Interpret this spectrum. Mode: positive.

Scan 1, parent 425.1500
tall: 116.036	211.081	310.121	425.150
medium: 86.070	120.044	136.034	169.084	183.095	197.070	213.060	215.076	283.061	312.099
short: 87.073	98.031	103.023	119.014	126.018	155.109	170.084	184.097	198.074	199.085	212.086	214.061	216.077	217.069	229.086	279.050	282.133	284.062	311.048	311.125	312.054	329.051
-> Tentative formulas, best first: C18H25N4O6S+ (98% of fragment height). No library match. RT = 2.5 min

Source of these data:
Source given for the study: Homo sapiens
Mass spectrometer: maXis
Study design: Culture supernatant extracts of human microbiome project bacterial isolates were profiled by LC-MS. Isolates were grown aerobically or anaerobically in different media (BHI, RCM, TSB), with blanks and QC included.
Material: culture supernatant
Strain: Clostridium cadaveris CC40 001C
Medium: tryptic soy broth
Extract: SPE, 100% methanol elution
Method: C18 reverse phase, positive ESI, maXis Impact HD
Setting: anaerobic
Project: HMP cultures full set
